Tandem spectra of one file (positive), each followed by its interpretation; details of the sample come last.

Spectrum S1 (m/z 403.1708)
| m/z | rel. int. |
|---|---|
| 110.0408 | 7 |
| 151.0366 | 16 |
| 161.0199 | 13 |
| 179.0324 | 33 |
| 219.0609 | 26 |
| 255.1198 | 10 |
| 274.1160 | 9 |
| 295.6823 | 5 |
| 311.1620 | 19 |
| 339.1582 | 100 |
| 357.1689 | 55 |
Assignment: Tentative composition C20H28NaO7+. Elutes at 6.5 min.
Peaks:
- 357.1689 C19H26NaO5+ (CH2O2 lost)
- 339.1582 C19H24NaO4+ (CH2O2 + H2O lost)
- 311.1620 C18H24NaO3+ (C2H4O4 lost)
- 255.1198 C11H20NaO5+
- 179.0324 C7H8NaO4+
- 151.0366 C6H8NaO3+

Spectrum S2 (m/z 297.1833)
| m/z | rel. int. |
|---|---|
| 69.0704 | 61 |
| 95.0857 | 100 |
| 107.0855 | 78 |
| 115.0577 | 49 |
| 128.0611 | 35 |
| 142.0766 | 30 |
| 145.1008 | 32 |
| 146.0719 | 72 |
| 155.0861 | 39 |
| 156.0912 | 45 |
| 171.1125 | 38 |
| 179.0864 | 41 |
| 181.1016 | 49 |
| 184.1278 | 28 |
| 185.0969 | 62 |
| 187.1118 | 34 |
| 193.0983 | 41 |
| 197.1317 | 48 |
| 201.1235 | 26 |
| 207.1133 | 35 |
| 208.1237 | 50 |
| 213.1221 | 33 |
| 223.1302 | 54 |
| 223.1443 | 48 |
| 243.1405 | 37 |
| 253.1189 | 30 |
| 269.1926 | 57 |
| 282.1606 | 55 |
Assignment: Tentative composition C20H25O2+. Elutes at 6.7 min.
Peaks:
- 282.1606 C19H22O2+•
- 197.1317 C15H17+
- 187.1118 C13H15O+
- 185.0969 C13H13O+
- 181.1016 C14H13+
- 179.0864 C14H11+
- 155.0861 C12H11+
- 146.0719 C10H10O+•
- 145.1008 C11H13+
- 128.0611 C10H8+•
- 107.0855 C8H11+
- 95.0857 C7H11+
- 69.0704 C5H9+

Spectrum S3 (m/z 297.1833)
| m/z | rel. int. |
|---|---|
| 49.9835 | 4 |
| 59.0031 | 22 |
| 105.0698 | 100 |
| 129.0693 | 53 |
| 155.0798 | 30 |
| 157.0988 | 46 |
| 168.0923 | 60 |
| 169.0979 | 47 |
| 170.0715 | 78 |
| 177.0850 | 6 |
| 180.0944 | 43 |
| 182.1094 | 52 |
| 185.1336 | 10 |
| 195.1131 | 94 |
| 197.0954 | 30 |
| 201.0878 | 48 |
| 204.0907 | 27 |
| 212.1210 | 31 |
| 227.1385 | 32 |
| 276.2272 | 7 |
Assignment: Tentative composition C20H25O2+. Elutes at 0.8 min.

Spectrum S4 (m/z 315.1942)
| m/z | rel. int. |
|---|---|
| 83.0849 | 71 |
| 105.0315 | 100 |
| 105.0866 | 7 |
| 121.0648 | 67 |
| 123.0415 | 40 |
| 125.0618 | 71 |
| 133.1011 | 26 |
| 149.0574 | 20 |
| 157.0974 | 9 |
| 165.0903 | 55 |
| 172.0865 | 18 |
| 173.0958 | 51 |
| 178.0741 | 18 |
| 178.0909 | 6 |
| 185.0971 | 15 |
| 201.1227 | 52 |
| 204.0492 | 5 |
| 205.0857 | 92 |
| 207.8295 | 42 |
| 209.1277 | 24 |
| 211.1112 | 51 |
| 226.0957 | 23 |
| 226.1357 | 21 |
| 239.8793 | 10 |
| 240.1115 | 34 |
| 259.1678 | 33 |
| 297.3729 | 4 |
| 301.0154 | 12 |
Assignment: The ion is C20H27O3+. Elutes at 3.9 min.

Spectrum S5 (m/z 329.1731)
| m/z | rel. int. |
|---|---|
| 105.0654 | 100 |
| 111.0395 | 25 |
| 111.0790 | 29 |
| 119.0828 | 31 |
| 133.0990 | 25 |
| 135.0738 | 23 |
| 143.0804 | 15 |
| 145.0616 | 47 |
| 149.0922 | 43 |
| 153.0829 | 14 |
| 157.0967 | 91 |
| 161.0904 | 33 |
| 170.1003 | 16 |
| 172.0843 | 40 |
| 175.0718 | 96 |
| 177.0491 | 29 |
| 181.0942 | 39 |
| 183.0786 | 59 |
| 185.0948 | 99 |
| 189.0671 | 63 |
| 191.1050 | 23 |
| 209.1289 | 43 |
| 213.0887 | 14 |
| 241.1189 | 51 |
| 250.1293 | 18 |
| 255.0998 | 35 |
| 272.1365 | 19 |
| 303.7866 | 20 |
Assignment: Tentative composition C20H25O4+. Some main peaks are unassigned, so the spectrum may be mixed. Elutes at 6.6 min.

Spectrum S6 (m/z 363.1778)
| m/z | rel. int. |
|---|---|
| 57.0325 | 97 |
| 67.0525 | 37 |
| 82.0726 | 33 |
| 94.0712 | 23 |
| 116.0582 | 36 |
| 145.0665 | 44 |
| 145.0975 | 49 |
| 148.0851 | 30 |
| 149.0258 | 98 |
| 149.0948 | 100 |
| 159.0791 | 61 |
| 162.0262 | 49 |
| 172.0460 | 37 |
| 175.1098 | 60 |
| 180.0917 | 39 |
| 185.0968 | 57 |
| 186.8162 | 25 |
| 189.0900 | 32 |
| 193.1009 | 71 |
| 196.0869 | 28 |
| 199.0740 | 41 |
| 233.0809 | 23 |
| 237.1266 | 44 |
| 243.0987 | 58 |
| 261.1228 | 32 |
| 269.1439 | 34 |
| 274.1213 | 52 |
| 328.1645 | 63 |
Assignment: By mass alone: 145.0975 C6H13N2O2+. Elutes at 6.5 min.

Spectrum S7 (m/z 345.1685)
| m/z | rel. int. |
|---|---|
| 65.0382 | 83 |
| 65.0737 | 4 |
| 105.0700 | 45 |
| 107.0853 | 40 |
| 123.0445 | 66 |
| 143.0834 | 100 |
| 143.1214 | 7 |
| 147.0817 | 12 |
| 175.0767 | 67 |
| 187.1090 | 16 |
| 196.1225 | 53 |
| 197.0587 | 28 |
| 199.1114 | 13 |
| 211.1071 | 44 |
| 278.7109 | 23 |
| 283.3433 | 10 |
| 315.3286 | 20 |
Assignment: Tentative composition C20H25O5+. Elutes at 6.1 min.

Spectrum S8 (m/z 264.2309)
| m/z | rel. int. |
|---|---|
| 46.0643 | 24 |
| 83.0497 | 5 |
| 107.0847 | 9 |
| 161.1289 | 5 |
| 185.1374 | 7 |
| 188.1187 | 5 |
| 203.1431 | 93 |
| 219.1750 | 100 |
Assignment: Neutral losses: C2H7N to 219.1750. By mass alone: 83.0497 C5H7O+. Ranked ion formulas (unconfirmed): C17H30NO+ 0.23. Elutes at 6.7 min.

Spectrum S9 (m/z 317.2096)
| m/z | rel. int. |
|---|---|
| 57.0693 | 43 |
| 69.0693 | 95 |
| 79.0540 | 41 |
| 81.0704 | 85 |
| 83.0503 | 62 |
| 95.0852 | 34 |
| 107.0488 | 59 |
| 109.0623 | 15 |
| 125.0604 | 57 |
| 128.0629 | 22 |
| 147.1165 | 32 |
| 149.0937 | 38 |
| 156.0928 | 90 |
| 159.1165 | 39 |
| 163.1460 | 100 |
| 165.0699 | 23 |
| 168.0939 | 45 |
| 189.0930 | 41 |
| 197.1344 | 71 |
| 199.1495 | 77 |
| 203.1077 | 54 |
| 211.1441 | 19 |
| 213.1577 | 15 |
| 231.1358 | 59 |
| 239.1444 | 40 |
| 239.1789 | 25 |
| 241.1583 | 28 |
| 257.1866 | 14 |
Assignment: Likely formula C20H28O3 ([M+H]+, ion C20H29O3+). Elutes at 6.1 min.
Possible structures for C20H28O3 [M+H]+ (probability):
- Gestronol, CC(=O)C1(O)CCC2C3CCC4=CC(=O)CCC4C3CCC21C 0.46
- Nandrolone acetate, CC(=O)OC1CCC2C3CCC4=CC(=O)CCC4C3CCC12C 0.19
- not listed 0.35
Peaks:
- 241.1583 C17H21O+ (C3H8O2 lost)
- 239.1789 C18H23+ (C2H6O3 lost)
- 203.1077 C13H15O2+
- 168.0939 C13H12+•
- 165.0699 C13H9+
- 159.1165 C12H15+
- 156.0928 C12H12+•
- 147.1165 C11H15+
- 128.0629 C10H8+•
- 125.0604 C7H9O2+
- 107.0488 C7H7O+
- 95.0852 C7H11+
- 81.0704 C6H9+
- 79.0540 C6H7+
- 69.0693 C5H9+
- 57.0693 C4H9+

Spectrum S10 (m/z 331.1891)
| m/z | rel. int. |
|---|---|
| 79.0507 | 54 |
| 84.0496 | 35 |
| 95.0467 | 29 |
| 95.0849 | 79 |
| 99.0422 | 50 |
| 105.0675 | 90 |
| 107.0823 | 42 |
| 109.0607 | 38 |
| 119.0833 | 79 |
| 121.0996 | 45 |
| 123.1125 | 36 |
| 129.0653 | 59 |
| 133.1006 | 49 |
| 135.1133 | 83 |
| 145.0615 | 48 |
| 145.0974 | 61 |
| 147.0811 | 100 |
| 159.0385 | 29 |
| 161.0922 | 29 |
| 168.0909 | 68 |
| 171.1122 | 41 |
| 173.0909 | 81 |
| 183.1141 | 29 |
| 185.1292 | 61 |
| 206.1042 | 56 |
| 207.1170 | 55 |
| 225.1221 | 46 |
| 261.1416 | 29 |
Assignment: The ion is C20H27O4+. Some main peaks are unassigned, so the spectrum may be mixed. Elutes at 6.6 min.

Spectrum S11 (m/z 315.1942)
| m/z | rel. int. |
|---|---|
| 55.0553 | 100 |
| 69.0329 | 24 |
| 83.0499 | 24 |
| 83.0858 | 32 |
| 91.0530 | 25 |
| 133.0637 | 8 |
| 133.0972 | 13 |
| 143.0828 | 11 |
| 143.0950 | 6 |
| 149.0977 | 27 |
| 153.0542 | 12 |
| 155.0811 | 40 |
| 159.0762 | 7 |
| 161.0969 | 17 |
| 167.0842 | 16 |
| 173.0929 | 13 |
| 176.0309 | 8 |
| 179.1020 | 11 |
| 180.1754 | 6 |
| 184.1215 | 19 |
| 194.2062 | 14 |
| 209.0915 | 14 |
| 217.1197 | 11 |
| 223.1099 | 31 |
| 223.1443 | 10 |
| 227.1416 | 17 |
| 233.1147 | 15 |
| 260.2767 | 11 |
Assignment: Tentative composition C20H27O3+. Elutes at 4.8 min.

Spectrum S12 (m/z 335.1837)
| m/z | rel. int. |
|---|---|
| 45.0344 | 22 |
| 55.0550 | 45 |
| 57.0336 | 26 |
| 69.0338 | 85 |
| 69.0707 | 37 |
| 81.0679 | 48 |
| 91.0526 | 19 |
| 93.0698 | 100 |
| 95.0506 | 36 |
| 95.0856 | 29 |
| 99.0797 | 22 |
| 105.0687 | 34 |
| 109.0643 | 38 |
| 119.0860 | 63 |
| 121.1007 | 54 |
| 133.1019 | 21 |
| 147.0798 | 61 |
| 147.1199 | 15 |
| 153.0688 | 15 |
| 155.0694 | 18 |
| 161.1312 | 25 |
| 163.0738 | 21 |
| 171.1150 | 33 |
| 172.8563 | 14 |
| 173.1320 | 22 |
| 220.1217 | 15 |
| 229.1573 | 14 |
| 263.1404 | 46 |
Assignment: Tentative composition C19H27O5+. Elutes at 5.9 min.
Peaks:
- 173.1320 C13H17+
- 155.0694 C8H11O3+
- 147.0798 C10H11O+
- 133.1019 C10H13+
- 119.0860 C9H11+
- 109.0643 C7H9O+
- 99.0797 C6H11O+
- 95.0856 C7H11+
- 93.0698 C7H9+
- 69.0707 C5H9+
- 69.0338 C4H5O+
- 57.0336 C3H5O+
- 55.0550 C4H7+
- 45.0344 C2H5O+

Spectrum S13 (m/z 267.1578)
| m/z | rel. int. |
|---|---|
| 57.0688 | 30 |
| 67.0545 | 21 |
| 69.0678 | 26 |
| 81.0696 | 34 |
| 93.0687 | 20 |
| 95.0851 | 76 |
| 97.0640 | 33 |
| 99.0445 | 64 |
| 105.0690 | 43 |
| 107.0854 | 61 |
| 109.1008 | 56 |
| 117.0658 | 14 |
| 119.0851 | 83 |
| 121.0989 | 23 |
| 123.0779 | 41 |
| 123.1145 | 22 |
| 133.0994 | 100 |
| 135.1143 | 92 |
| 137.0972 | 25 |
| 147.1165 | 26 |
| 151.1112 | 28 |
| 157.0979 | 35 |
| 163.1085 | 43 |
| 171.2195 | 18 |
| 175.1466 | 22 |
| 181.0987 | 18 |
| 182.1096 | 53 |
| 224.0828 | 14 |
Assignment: The ion is C15H23O4+. Elutes at 6.4 min.
Peaks:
- 182.1096 C14H14+•
- 151.1112 C10H15O+
- 147.1165 C11H15+
- 119.0851 C9H11+
- 109.1008 C8H13+
- 107.0854 C8H11+
- 105.0690 C8H9+
- 99.0445 C5H7O2+
- 97.0640 C6H9O+
- 95.0851 C7H11+
- 81.0696 C6H9+
- 67.0545 C5H7+

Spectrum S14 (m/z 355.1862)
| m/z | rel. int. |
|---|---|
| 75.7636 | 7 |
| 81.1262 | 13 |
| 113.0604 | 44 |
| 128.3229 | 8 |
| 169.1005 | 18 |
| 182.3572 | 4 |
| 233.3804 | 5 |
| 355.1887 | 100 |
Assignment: Tentative composition C20H28NaO4+. A better scan would help confirm this. Elutes at 6.7 min.
Peaks:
- 355.1887 C20H28NaO4+ precursor
- 169.1005 C13H13+
- 113.0604 C6H9O2+

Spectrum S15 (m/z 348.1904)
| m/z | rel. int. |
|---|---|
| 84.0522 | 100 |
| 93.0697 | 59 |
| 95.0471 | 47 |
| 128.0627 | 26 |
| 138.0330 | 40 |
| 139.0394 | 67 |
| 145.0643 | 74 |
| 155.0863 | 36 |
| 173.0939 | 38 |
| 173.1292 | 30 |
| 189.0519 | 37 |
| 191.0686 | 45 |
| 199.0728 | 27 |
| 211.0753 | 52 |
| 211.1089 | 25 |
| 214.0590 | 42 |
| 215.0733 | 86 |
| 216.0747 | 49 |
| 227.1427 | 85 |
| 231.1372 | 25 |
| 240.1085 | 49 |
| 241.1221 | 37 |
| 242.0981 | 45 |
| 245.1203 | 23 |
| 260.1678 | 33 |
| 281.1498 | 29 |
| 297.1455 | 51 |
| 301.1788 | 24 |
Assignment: By mass alone: 139.0394 C7H7O3+, 93.0697 C7H9+. Elutes at 6.1 min.

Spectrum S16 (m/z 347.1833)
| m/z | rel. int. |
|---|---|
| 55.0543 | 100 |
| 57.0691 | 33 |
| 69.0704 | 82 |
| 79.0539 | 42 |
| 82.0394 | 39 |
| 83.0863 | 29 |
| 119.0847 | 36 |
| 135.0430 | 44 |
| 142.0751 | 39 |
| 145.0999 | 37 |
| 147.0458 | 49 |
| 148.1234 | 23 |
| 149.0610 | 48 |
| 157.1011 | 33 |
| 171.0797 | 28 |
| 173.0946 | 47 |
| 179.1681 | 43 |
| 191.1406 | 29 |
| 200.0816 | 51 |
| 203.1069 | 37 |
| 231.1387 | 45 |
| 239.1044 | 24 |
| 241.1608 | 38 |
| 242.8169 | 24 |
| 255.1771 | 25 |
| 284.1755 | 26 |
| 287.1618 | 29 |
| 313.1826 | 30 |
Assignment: Likely formula C20H26O5 ([M+H]+, ion C20H27O5+). Elutes at 6.1 min.

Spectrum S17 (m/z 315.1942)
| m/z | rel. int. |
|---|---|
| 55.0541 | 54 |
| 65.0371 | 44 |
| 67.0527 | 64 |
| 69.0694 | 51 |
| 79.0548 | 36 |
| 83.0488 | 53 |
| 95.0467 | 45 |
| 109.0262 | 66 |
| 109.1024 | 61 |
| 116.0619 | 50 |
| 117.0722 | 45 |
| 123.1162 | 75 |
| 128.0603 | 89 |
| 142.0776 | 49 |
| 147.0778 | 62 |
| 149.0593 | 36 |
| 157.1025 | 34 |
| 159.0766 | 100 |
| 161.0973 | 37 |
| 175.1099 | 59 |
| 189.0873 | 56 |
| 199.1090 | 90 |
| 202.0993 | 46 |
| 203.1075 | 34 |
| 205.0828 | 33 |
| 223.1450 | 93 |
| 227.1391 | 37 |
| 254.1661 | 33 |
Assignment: The ion is C20H27O3+. Some main peaks are unassigned, so the spectrum may be mixed. Elutes at 2.4 min.

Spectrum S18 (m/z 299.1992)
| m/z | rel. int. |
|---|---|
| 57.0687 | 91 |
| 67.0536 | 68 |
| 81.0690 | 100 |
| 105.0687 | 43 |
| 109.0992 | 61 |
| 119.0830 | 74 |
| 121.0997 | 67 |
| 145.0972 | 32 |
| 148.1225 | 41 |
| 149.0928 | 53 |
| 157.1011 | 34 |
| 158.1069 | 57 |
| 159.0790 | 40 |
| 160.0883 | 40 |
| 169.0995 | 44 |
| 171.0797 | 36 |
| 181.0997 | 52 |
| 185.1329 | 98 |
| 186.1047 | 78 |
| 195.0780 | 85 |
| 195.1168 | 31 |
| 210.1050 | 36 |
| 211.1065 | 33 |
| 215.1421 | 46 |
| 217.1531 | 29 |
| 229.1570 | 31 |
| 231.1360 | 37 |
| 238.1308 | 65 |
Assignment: Tentative composition C20H27O2+. Elutes at 6.0 min.

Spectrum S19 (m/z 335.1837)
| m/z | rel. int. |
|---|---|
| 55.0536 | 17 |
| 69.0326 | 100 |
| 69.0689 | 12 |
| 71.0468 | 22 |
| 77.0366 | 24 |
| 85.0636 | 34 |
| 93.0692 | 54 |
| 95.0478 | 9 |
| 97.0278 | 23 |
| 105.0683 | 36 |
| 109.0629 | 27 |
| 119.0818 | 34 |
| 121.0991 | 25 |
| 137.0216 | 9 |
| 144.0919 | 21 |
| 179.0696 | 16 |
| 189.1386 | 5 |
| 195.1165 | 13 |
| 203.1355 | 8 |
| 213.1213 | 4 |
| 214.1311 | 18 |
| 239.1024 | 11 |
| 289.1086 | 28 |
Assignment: Tentative composition C19H27O5+. Elutes at 6.4 min.

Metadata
Organism or sample type: Sandwithia guyanensis
Instrument: 6520 Quadrupole Time-of-Flight LC/MS
Preparation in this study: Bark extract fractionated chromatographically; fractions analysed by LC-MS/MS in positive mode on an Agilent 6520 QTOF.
Sample: material: bark; fraction: F6
Study: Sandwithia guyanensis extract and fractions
